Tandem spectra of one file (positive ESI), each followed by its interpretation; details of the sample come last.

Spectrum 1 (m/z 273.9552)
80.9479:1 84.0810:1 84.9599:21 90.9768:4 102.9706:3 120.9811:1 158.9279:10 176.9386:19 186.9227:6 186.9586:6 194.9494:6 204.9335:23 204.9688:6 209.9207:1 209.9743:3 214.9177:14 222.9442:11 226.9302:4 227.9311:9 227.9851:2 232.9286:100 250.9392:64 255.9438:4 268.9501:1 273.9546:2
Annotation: Reads as inorganic or metal-containing ion. Observed at 0.6 min.

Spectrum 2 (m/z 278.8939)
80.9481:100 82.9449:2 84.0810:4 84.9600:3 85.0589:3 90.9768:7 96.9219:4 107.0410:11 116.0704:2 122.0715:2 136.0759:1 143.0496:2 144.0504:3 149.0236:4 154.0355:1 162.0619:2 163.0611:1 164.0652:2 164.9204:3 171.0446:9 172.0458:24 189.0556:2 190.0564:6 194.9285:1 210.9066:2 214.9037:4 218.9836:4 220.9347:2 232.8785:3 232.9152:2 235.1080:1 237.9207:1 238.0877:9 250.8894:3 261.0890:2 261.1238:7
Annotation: Reads as inorganic or metal-containing ion. A better scan would help confirm this. Observed at 0.6 min.

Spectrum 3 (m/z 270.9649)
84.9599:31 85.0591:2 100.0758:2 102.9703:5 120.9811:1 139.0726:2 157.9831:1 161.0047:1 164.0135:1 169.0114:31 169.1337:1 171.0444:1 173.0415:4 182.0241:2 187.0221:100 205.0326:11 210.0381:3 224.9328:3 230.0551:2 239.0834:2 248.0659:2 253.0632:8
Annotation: Reads as inorganic or metal-containing ion. A better scan would help confirm this. Observed at 0.6 min.

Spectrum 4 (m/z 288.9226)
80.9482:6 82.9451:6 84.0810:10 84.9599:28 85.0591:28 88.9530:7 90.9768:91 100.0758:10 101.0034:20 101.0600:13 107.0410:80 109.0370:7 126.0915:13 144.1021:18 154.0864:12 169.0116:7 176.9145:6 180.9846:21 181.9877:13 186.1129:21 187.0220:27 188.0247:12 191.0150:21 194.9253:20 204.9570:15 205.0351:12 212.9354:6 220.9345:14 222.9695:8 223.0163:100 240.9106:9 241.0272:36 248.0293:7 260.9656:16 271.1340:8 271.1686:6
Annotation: Reads as inorganic or metal-containing ion. A better scan would help confirm this. Observed at 0.7 min.

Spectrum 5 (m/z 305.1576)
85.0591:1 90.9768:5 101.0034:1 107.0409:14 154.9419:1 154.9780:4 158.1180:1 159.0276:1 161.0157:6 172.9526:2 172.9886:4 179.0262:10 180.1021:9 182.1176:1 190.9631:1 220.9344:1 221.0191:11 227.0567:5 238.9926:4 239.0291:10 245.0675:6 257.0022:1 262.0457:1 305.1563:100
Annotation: Ion formula C12H26NaO7+; adduct and structure open. Another ion of the same compound would help confirm this. Observed at 0.7 min.

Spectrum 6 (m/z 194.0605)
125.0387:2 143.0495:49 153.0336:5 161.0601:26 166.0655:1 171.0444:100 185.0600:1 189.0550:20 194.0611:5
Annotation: Probably not a sample metabolite as such: calcium adduct ion, CaC7H12N3O+. Observed at 0.7 min.

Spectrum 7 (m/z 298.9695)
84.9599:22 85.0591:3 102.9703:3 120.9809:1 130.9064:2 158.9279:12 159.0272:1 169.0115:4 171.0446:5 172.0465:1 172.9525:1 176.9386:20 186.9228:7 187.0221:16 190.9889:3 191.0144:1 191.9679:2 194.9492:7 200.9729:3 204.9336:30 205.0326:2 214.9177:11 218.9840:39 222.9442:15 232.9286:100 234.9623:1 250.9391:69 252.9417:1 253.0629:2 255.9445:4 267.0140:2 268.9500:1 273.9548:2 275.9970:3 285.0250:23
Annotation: Reads as inorganic or metal-containing ion. Observed at 0.8 min.

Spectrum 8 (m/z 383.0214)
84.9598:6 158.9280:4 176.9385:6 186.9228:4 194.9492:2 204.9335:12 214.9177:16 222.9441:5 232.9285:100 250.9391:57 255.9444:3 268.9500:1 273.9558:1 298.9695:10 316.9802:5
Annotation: Reads as inorganic or metal-containing ion. Observed at 0.8 min.

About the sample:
Source given for the study: environmental samples
Instrument: Q Exactive
Study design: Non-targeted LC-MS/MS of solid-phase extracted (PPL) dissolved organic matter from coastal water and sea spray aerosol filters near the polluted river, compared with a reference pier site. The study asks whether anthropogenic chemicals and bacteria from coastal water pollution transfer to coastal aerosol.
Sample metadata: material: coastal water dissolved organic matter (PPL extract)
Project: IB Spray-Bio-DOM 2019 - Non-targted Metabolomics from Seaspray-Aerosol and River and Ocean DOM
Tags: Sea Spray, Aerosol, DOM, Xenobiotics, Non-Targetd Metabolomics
